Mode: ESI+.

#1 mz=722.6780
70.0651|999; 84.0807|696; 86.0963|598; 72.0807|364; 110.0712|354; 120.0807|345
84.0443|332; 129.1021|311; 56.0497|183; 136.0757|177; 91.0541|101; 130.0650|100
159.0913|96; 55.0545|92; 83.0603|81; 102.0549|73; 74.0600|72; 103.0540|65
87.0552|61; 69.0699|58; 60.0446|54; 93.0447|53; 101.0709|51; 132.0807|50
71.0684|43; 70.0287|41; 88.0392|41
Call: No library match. Formula candidates: C49H88NO2+, score 0.20. By mass alone: 159.0913 C10H11N2+, 136.0757 C8H10NO+, 132.0807 C9H10N+, 130.0650 C9H8N+, 129.1021 C6H13N2O+, 120.0807 C8H10N+, 110.0712 C5H8N3+, 103.0540 C8H7+, 102.0549 C4H8NO2+, 101.0709 C4H9N2O+, 93.0447 C5H5N2+, 91.0541 C7H7+, 87.0552 C3H7N2O+, 86.0963 C5H12N+, 84.0807 C5H10N+, 84.0443 C4H6NO+, 83.0603 C4H7N2+, 74.0600 C3H8NO+, 72.0807 C4H10N+, 70.0651 C4H8N+, 69.0699 C5H9+, 60.0446 C2H6NO+, 56.0497 C3H6N+, 55.0545 C4H7+. Often a marker: 136.0757 (tyrosine immonium), 120.0807 (phenylalanine immonium), 110.0712 (histidine immonium); isomers are possible. RT = 148 s

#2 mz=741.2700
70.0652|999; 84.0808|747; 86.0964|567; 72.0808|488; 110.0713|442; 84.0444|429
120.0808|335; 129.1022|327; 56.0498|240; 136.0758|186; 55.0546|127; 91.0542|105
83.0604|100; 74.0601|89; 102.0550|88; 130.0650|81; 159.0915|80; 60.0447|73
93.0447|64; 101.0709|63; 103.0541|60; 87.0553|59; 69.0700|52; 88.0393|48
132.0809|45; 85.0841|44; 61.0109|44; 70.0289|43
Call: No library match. Formula candidates: C25H49N4O19S+, score 0.77; C33H45N2O17+, score 0.20. If C25H49N4O19S+: fragments: 159.0915 C10H11N2+, 136.0758 C8H10NO+, 132.0809 C9H10N+, 130.0650 C9H8N+, 129.1022 C6H13N2O+, 120.0808 C8H10N+, 110.0713 C5H8N3+, 103.0541 C8H7+, 102.0550 C4H8NO2+, 101.0709 C4H9N2O+, 93.0447 C5H5N2+, 91.0542 C7H7+, 88.0393 C3H6NO2+, 87.0553 C3H7N2O+, 86.0964 C5H12N+, 84.0808 C5H10N+, 84.0444 C4H6NO+, 83.0604 C4H7N2+, 74.0601 C3H8NO+, 72.0808 C4H10N+, 70.0652 C4H8N+, 70.0289 C3H4NO+, 69.0700 C5H9+, 61.0109 C2H5S+, 60.0447 C2H6NO+, 56.0498 C3H6N+, 55.0546 C4H7+. RT = 149 s

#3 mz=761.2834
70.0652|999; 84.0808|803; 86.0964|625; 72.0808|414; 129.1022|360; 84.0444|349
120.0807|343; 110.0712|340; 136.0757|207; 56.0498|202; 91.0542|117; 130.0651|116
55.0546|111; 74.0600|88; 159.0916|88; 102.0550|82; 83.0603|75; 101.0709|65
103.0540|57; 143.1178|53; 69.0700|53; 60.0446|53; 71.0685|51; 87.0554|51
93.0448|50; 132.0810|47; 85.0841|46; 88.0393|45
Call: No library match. No formula scored well. By mass alone: 159.0916 C10H11N2+, 143.1178 C7H15N2O+, 136.0757 C8H10NO+, 130.0651 C9H8N+, 129.1022 C6H13N2O+, 120.0807 C8H10N+, 110.0712 C5H8N3+, 103.0540 C8H7+, 102.0550 C4H8NO2+, 101.0709 C4H9N2O+, 93.0448 C5H5N2+, 91.0542 C7H7+, 87.0554 C3H7N2O+, 86.0964 C5H12N+, 84.0808 C5H10N+, 84.0444 C4H6NO+, 83.0603 C4H7N2+, 74.0600 C3H8NO+, 72.0808 C4H10N+, 70.0652 C4H8N+, 69.0700 C5H9+, 60.0446 C2H6NO+, 56.0498 C3H6N+, 55.0546 C4H7+. Often a marker: 136.0757 (tyrosine immonium), 120.0807 (phenylalanine immonium), 110.0712 (histidine immonium); isomers are possible. RT = 149 s

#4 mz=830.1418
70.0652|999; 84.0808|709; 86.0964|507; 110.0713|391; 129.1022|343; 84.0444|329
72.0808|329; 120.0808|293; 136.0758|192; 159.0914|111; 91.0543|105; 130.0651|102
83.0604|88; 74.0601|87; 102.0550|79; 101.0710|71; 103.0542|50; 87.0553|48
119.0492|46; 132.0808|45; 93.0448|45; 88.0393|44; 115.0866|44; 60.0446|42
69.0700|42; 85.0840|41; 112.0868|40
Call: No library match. No formula scored well. By mass alone: 159.0914 C10H11N2+, 136.0758 C8H10NO+, 130.0651 C9H8N+, 129.1022 C6H13N2O+, 120.0808 C8H10N+, 110.0713 C5H8N3+, 102.0550 C4H8NO2+, 101.0710 C4H9N2O+, 91.0543 C7H7+, 86.0964 C5H12N+, 84.0808 C5H10N+, 84.0444 C4H6NO+, 83.0604 C4H7N2+, 74.0601 C3H8NO+, 72.0808 C4H10N+, 70.0652 C4H8N+. Often a marker: 136.0758 (tyrosine immonium), 120.0808 (phenylalanine immonium), 110.0713 (histidine immonium); isomers are possible. RT = 151 s

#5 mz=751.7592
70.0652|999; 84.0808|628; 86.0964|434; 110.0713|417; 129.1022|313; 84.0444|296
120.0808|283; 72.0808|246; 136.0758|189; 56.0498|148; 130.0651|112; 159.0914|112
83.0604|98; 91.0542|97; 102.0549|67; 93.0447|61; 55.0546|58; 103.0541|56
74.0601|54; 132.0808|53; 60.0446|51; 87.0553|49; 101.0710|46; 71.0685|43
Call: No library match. No formula scored well. By mass alone: 159.0914 C10H11N2+, 136.0758 C8H10NO+, 132.0808 C9H10N+, 130.0651 C9H8N+, 129.1022 C6H13N2O+, 120.0808 C8H10N+, 110.0713 C5H8N3+, 103.0541 C8H7+, 102.0549 C4H8NO2+, 93.0447 C5H5N2+, 91.0542 C7H7+, 86.0964 C5H12N+, 84.0808 C5H10N+, 84.0444 C4H6NO+, 83.0604 C4H7N2+, 74.0601 C3H8NO+, 72.0808 C4H10N+, 70.0652 C4H8N+, 60.0446 C2H6NO+, 56.0498 C3H6N+, 55.0546 C4H7+. Often a marker: 136.0758 (tyrosine immonium), 120.0808 (phenylalanine immonium), 110.0713 (histidine immonium); isomers are possible. RT = 151 s

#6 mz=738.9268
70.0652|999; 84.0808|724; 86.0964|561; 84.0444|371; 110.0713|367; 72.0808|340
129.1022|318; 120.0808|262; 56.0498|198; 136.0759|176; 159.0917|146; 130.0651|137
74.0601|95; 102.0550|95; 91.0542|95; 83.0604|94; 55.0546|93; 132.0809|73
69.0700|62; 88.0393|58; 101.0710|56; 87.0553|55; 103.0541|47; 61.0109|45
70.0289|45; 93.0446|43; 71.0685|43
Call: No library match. No formula scored well. By mass alone: 159.0917 C10H11N2+, 136.0759 C8H10NO+, 132.0809 C9H10N+, 130.0651 C9H8N+, 129.1022 C6H13N2O+, 120.0808 C8H10N+, 110.0713 C5H8N3+, 102.0550 C4H8NO2+, 101.0710 C4H9N2O+, 91.0542 C7H7+, 88.0393 C3H6NO2+, 87.0553 C3H7N2O+, 86.0964 C5H12N+, 84.0808 C5H10N+, 84.0444 C4H6NO+, 83.0604 C4H7N2+, 74.0601 C3H8NO+, 72.0808 C4H10N+, 70.0652 C4H8N+, 69.0700 C5H9+, 56.0498 C3H6N+, 55.0546 C4H7+. Often a marker: 136.0759 (tyrosine immonium), 120.0808 (phenylalanine immonium), 110.0713 (histidine immonium); isomers are possible. RT = 151 s

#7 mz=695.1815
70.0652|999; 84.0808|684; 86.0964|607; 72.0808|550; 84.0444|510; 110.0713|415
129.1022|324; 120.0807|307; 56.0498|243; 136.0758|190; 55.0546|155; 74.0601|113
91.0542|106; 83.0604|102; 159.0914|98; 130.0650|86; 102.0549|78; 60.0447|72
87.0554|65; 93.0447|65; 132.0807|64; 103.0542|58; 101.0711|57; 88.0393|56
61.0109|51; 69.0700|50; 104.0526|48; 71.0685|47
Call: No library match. No formula scored well. By mass alone: 159.0914 C10H11N2+, 136.0758 C8H10NO+, 132.0807 C9H10N+, 130.0650 C9H8N+, 129.1022 C6H13N2O+, 120.0807 C8H10N+, 110.0713 C5H8N3+, 103.0542 C8H7+, 102.0549 C4H8NO2+, 101.0711 C4H9N2O+, 93.0447 C5H5N2+, 91.0542 C7H7+, 88.0393 C3H6NO2+, 87.0554 C3H7N2O+, 86.0964 C5H12N+, 84.0808 C5H10N+, 84.0444 C4H6NO+, 83.0604 C4H7N2+, 74.0601 C3H8NO+, 72.0808 C4H10N+, 70.0652 C4H8N+, 60.0447 C2H6NO+, 56.0498 C3H6N+, 55.0546 C4H7+. Often a marker: 136.0758 (tyrosine immonium), 120.0807 (phenylalanine immonium), 110.0713 (histidine immonium); isomers are possible. RT = 152 s

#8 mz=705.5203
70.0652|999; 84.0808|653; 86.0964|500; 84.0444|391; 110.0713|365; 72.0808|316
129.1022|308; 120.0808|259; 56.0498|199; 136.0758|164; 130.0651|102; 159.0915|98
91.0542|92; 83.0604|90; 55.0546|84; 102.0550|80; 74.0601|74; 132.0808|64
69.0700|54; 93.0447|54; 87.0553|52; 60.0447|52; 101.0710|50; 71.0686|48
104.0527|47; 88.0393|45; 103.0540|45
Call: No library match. Formula candidates: C44H69N2O5+, score 0.40. By mass alone: 159.0915 C10H11N2+, 136.0758 C8H10NO+, 132.0808 C9H10N+, 130.0651 C9H8N+, 129.1022 C6H13N2O+, 120.0808 C8H10N+, 110.0713 C5H8N3+, 102.0550 C4H8NO2+, 93.0447 C5H5N2+, 91.0542 C7H7+, 87.0553 C3H7N2O+, 86.0964 C5H12N+, 84.0808 C5H10N+, 84.0444 C4H6NO+, 83.0604 C4H7N2+, 74.0601 C3H8NO+, 72.0808 C4H10N+, 70.0652 C4H8N+, 69.0700 C5H9+, 60.0447 C2H6NO+, 56.0498 C3H6N+, 55.0546 C4H7+. Often a marker: 136.0758 (tyrosine immonium), 120.0808 (phenylalanine immonium), 110.0713 (histidine immonium); isomers are possible. RT = 152 s

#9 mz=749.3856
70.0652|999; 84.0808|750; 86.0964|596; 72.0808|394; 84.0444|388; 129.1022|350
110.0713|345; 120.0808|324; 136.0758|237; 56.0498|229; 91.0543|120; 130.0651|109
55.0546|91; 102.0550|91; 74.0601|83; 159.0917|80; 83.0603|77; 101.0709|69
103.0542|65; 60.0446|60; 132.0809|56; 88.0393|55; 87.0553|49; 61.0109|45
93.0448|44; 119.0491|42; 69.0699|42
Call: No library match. Formula candidates: C38H57N2O13+, score 0.19. By mass alone: 159.0917 C10H11N2+, 136.0758 C8H10NO+, 132.0809 C9H10N+, 130.0651 C9H8N+, 129.1022 C6H13N2O+, 120.0808 C8H10N+, 110.0713 C5H8N3+, 103.0542 C8H7+, 102.0550 C4H8NO2+, 101.0709 C4H9N2O+, 91.0543 C7H7+, 88.0393 C3H6NO2+, 86.0964 C5H12N+, 84.0808 C5H10N+, 84.0444 C4H6NO+, 83.0603 C4H7N2+, 74.0601 C3H8NO+, 72.0808 C4H10N+, 70.0652 C4H8N+, 60.0446 C2H6NO+, 56.0498 C3H6N+, 55.0546 C4H7+. Often a marker: 136.0758 (tyrosine immonium), 120.0808 (phenylalanine immonium), 110.0713 (histidine immonium); isomers are possible. RT = 152 s

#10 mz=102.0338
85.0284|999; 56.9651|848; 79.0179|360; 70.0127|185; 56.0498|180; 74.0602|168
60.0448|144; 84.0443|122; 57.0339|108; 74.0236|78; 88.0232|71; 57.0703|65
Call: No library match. No formula scored well. RT = 152 s

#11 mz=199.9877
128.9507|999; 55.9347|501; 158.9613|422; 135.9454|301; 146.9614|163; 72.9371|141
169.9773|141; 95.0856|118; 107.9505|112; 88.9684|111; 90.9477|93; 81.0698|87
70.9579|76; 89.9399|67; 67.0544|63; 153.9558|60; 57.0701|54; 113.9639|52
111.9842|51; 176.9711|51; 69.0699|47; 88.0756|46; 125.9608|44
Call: Likely inorganic or metal-containing ion. RT = 155 s

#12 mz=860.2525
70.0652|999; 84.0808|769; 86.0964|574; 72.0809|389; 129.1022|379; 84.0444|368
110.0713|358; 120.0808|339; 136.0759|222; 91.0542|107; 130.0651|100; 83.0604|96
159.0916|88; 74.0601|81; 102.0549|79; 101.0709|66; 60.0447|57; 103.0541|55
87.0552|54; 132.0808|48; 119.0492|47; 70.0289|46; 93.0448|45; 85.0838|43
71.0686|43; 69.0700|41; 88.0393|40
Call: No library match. No formula scored well. By mass alone: 159.0916 C10H11N2+, 136.0759 C8H10NO+, 130.0651 C9H8N+, 129.1022 C6H13N2O+, 120.0808 C8H10N+, 110.0713 C5H8N3+, 103.0541 C8H7+, 102.0549 C4H8NO2+, 101.0709 C4H9N2O+, 91.0542 C7H7+, 87.0552 C3H7N2O+, 86.0964 C5H12N+, 84.0808 C5H10N+, 84.0444 C4H6NO+, 83.0604 C4H7N2+, 74.0601 C3H8NO+, 72.0809 C4H10N+, 70.0652 C4H8N+, 60.0447 C2H6NO+. Often a marker: 136.0759 (tyrosine immonium), 120.0808 (phenylalanine immonium), 110.0713 (histidine immonium); isomers are possible. RT = 160 s

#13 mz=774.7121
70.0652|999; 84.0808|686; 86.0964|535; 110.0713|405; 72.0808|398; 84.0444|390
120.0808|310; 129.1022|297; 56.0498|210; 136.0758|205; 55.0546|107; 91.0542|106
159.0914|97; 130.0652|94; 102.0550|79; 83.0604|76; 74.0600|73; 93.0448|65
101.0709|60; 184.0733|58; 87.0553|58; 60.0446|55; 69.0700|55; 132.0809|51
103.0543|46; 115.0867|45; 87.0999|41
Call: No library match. No formula scored well. By mass alone: 159.0914 C10H11N2+, 136.0758 C8H10NO+, 132.0809 C9H10N+, 130.0652 C9H8N+, 129.1022 C6H13N2O+, 120.0808 C8H10N+, 110.0713 C5H8N3+, 102.0550 C4H8NO2+, 101.0709 C4H9N2O+, 93.0448 C5H5N2+, 91.0542 C7H7+, 87.0553 C3H7N2O+, 86.0964 C5H12N+, 84.0808 C5H10N+, 84.0444 C4H6NO+, 83.0604 C4H7N2+, 74.0600 C3H8NO+, 72.0808 C4H10N+, 70.0652 C4H8N+, 69.0700 C5H9+, 60.0446 C2H6NO+, 56.0498 C3H6N+, 55.0546 C4H7+. Often a marker: 136.0758 (tyrosine immonium), 120.0808 (phenylalanine immonium), 110.0713 (histidine immonium); isomers are possible. RT = 161 s

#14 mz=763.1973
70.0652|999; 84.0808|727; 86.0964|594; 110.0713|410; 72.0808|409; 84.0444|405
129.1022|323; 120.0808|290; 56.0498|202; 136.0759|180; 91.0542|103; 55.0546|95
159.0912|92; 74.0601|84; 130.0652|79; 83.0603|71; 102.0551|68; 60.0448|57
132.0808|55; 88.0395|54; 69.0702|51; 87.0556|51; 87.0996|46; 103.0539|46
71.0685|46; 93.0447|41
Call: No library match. No formula scored well. By mass alone: 159.0912 C10H11N2+, 136.0759 C8H10NO+, 132.0808 C9H10N+, 130.0652 C9H8N+, 129.1022 C6H13N2O+, 120.0808 C8H10N+, 110.0713 C5H8N3+, 102.0551 C4H8NO2+, 91.0542 C7H7+, 88.0395 C3H6NO2+, 87.0556 C3H7N2O+, 86.0964 C5H12N+, 84.0808 C5H10N+, 84.0444 C4H6NO+, 83.0603 C4H7N2+, 74.0601 C3H8NO+, 72.0808 C4H10N+, 70.0652 C4H8N+, 69.0702 C5H9+, 60.0448 C2H6NO+, 56.0498 C3H6N+, 55.0546 C4H7+. Often a marker: 136.0759 (tyrosine immonium), 120.0808 (phenylalanine immonium), 110.0713 (histidine immonium); isomers are possible. RT = 161 s

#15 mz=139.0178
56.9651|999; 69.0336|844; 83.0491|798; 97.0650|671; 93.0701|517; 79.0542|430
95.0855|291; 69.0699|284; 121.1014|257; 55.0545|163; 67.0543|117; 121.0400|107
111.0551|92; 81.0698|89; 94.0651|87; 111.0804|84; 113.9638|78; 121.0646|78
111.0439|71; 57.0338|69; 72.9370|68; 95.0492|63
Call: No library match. No formula scored well. By mass alone: 57.0338 C3H5O+, 55.0545 C4H7+. RT = 164 s

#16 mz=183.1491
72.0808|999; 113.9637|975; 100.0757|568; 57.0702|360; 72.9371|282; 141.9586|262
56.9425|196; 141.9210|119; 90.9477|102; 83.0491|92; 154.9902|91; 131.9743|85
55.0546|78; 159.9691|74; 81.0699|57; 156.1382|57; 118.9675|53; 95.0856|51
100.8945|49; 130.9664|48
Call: Tentative composition C10H19N2O+. This spectrum alone may not be enough to confirm it. Much of the strong signal is not assigned to this ion. RT = 164 s

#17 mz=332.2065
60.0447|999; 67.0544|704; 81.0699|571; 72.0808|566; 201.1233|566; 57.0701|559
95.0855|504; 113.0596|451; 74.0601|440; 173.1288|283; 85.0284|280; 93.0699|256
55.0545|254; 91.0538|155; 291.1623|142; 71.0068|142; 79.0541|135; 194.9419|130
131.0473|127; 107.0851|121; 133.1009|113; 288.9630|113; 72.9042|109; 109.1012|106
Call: Tentative composition C16H30NO6+. A better scan would help confirm this. RT = 166 s.
Peak formulas, by exact mass: 133.1009 = C10H13+; 113.0596 = C6H9O2+; 109.1012 = C8H13+; 107.0851 = C8H11+; 95.0855 = C7H11+; 93.0699 = C7H9+; 91.0538 = C7H7+; 85.0284 = C4H5O2+; 81.0699 = C6H9+; 79.0541 = C6H7+; 74.0601 = C3H8NO+; 72.0808 = C4H10N+; 67.0544 = C5H7+; 60.0447 = C2H6NO+; 57.0701 = C4H9+; 55.0545 = C4H7+
Chance of each structure: O=C(O)CCCCCCCCCCCC(=O)NC(CO)C(=O)O as [M+H]+, p=0.09; Perilloside A, C=C(C)C1CC=C(COC2OC(CO)C(O)C(O)C2O)CC1 as [M+NH4]+, p=0.05; CC(C)=C1CC=C(COC2OC(CO)C(O)C(O)C2O)CC1 as [M+NH4]+, p=0.03; not listed, p=0.83

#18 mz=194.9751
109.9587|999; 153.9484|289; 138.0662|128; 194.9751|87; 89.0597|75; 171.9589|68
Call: Likely inorganic or metal-containing ion. A better scan would help confirm this. RT = 168 s

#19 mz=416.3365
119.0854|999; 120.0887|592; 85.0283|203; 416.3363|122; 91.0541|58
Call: The ion is C23H46NO5+. Class: Fatty Acyls. A better scan would help confirm this. RT = 169 s.
Peak formulas, by exact mass: 416.3363 = C23H46NO5+ precursor; 119.0854 = C9H11+; 91.0541 = C7H7+; 85.0283 = C4H5O2+

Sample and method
Organism or sample type: Mus musculus
Acquired on: Q Exactive
Study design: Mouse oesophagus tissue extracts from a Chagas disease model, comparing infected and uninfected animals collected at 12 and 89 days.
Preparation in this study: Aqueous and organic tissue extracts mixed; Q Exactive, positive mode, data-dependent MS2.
Material: oesophagus tissue
Method: Q Exactive, positive mode, ddMS2
Extract: aqueous and organic extracts mixed
Study: Mice GIMap Oesophagus Positive
Repository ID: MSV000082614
